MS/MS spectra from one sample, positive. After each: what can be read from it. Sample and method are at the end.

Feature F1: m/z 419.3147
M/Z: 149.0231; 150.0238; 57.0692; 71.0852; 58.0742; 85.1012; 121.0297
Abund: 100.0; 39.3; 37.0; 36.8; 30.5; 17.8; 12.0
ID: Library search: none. No formula scored well. By mass alone: 85.1012 C6H13+, 71.0852 C5H11+, 57.0692 C4H9+. Elutes at 639 s.

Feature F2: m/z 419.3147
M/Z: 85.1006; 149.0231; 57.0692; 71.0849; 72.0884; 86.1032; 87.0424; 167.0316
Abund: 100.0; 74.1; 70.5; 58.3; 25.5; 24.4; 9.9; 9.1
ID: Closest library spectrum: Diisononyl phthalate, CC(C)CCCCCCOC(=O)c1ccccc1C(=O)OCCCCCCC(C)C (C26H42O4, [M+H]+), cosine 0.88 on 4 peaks; too weak to name it. Candidate ion formulas, none certain: C26H43O4+, score 0.69. The first would be C26H42O4 as [M+H]+. If C26H43O4+: fragment formulas: 149.0231 C8H5O3+, 85.1006 C6H13+, 71.0849 C5H11+, 57.0692 C4H9+. Elutes at 640 s.

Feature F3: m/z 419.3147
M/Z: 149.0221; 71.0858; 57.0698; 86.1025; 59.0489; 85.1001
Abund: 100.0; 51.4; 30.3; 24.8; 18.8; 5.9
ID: The ion is C26H43O4+. A better scan would help confirm this. Elutes at 640 s.

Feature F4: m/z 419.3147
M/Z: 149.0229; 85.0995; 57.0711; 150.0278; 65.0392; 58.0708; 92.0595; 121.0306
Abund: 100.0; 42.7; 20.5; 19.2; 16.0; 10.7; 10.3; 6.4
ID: [M+H]+ of C26H42O4; a weak lead is Diisononyl phthalate, CC(C)CCCCCCOC(=O)c1ccccc1C(=O)OCCCCCCC(C)C or something close to it. Likely class: Benzene and substituted derivatives. A better scan would help confirm this. Elutes at 641 s.
Candidates for C26H42O4 [M+H]+, with the chance of each: Diisononyl phthalate, CC(C)CCCCCCOC(=O)c1ccccc1C(=O)OCCCCCCC(C)C 0.52 | Octyl decyl phthalate, CCCCCCCCCCOC(=O)c1ccccc1C(=O)OCCCCCCCC 0.05 | none of these 0.43
Assigned peaks: 65.0392 C5H5+ | 149.0229 C8H5O3+

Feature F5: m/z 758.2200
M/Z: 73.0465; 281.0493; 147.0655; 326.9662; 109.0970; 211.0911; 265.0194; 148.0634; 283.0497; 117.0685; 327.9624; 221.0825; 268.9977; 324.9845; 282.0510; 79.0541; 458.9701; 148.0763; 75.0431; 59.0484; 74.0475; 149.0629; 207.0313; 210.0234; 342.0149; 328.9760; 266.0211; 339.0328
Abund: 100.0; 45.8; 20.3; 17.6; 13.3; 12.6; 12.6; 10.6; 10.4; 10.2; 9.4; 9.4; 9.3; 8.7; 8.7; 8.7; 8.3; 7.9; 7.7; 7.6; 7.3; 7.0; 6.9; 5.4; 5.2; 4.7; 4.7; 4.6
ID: Likely siloxane background ion. Elutes at 641 s.

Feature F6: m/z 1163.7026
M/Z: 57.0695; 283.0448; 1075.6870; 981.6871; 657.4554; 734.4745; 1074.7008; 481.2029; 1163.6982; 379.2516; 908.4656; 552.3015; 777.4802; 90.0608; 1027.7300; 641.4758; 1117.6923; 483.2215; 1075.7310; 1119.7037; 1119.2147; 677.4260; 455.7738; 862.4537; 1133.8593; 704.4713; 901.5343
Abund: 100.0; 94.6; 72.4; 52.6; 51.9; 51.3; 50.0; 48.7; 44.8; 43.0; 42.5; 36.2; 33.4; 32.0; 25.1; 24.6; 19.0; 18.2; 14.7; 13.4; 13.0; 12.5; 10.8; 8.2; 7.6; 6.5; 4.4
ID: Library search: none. No formula scored well. Losses from the precursor: CH2O2 to 1117.6923. By mass alone: 57.0695 C4H9+. Elutes at 641 s.

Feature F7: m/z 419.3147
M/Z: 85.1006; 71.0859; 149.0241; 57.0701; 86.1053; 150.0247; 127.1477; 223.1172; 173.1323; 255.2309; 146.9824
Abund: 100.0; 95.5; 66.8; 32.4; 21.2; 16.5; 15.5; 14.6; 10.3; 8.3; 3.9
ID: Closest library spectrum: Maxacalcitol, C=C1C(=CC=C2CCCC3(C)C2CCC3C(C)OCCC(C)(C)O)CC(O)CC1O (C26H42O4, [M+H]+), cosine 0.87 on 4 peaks; too weak to name it. Candidate ion formulas, none certain: C26H43O4+, score 0.86. The first would be C26H42O4 as [M+H]+. If C26H43O4+: fragments: 255.2309 C16H31O2+, 173.1323 C13H17+, 149.0241 C8H5O3+, 127.1477 C9H19+, 85.1006 C6H13+, 71.0859 C5H11+, 57.0701 C4H9+. Elutes at 642 s.

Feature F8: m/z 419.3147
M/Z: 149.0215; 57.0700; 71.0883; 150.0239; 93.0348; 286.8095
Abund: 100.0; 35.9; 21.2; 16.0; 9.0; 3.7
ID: The ion is C26H43O4+. A better scan would help confirm this. Much of the strong signal is not assigned to this ion. Elutes at 642 s.

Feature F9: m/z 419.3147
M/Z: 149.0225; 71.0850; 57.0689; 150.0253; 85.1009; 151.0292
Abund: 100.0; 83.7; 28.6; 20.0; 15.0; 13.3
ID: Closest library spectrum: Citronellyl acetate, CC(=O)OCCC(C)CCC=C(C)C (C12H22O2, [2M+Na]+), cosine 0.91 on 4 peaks; too weak to name it. No formula scored well. By mass alone: 85.1009 C6H13+, 71.0850 C5H11+. Elutes at 643 s.

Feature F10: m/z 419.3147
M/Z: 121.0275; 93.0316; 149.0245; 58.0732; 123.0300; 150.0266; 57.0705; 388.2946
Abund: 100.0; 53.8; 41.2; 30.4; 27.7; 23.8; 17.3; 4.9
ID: C26H43O4+; most likely C26H42O4 as [M+H]+. No structure assigned. Elutes at 643 s.

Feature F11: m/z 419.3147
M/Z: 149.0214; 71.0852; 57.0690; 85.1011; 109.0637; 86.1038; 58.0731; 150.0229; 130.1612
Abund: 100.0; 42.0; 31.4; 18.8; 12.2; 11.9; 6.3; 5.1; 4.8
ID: The ion is C26H43O4+. A better scan would help confirm this. Elutes at 644 s.

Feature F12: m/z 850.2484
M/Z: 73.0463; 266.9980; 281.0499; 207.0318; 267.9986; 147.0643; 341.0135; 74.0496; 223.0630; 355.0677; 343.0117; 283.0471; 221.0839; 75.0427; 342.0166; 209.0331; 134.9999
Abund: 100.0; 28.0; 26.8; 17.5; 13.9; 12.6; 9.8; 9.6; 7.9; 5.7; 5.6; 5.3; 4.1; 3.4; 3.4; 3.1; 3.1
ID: Likely siloxane background ion. Elutes at 645 s.

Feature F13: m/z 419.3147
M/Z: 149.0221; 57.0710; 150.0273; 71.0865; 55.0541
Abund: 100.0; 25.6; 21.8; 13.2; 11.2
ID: The ion is C26H43O4+. A better scan would help confirm this. Elutes at 646 s.

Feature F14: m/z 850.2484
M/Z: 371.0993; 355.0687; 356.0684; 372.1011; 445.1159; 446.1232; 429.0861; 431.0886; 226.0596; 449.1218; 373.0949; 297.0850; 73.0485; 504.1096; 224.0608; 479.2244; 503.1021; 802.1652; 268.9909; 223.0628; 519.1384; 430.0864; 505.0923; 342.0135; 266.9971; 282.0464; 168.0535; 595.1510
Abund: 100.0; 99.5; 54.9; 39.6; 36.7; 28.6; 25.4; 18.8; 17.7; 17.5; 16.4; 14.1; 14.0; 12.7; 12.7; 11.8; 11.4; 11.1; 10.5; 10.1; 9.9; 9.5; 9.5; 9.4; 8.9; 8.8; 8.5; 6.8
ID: Likely siloxane background ion. A better scan would help confirm this. Elutes at 646 s.

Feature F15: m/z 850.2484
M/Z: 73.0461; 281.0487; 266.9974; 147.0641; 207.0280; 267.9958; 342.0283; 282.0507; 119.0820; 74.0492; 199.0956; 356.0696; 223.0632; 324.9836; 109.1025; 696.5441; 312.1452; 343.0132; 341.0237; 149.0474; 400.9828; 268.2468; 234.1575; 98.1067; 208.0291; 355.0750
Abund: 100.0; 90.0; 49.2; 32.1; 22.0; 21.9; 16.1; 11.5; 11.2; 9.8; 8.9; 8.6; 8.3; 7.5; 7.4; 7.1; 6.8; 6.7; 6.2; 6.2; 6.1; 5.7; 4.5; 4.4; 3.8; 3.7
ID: Likely siloxane background ion. Elutes at 647 s.

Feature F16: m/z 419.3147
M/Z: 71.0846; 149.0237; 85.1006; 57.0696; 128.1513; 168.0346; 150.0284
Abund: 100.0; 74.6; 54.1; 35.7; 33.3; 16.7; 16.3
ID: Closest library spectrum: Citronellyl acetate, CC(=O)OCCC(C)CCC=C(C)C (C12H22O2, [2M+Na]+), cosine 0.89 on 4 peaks; too weak to name it. Candidate ion formulas, none certain: C26H43O4+, score 0.72. The first would be C26H42O4 as [M+H]+. If C26H43O4+: main product ions: 149.0237 C8H5O3+, 85.1006 C6H13+, 71.0846 C5H11+, 57.0696 C4H9+. Elutes at 647 s.

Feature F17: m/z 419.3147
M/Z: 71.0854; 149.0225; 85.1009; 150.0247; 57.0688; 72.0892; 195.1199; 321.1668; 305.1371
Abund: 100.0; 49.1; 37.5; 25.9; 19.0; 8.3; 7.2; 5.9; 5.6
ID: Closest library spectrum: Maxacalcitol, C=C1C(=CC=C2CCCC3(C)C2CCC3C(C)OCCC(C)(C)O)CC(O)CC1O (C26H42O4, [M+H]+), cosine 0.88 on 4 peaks; too weak to name it. Candidate ion formulas, none certain: C26H43O4+, score 0.64. The first would be C26H42O4 as [M+H]+. If C26H43O4+: fragments: 149.0225 C8H5O3+, 85.1009 C6H13+, 71.0854 C5H11+. Elutes at 648 s.

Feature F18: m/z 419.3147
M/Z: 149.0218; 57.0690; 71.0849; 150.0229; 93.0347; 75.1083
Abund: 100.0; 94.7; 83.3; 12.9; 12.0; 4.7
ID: C26H43O4+; most likely C26H42O4 as [M+H]+. No structure assigned. Likely class: Benzene and substituted derivatives. A better scan would help confirm this. Elutes at 648 s.
Candidates for C26H42O4 [M+H]+, with the chance of each: Octyl decyl phthalate, CCCCCCCCCCOC(=O)c1ccccc1C(=O)OCCCCCCCC 0.11 | 2-octadecoxycarbonylbenzoic acid, CCCCCCCCCCCCCCCCCCOC(=O)c1ccccc1C(=O)O 0.07 | Diisononyl phthalate, CC(C)CCCCCCOC(=O)c1ccccc1C(=O)OCCCCCCC(C)C 0.07 | 1-O-heptyl 2-O-undecyl benzene-1,2-dicarboxylate, CCCCCCCCCCCOC(=O)c1ccccc1C(=O)OCCCCCCC 0.03 | none of these 0.72
Assigned peaks: 57.0690 C4H9+ | 71.0849 C5H11+

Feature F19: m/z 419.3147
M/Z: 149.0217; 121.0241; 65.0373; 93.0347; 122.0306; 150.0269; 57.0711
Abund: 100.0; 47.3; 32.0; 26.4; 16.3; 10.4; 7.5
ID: The ion is C26H43O4+. A better scan would help confirm this. Much of the strong signal is not assigned to this ion. Elutes at 648 s.

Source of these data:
Source: Tunicata
MS platform: 6545 Q-TOF LC/MS
Preparation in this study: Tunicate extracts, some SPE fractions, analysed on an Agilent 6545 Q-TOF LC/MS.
Method: Agilent 6545 Q-TOF LC/MS
Material: tunicate
Data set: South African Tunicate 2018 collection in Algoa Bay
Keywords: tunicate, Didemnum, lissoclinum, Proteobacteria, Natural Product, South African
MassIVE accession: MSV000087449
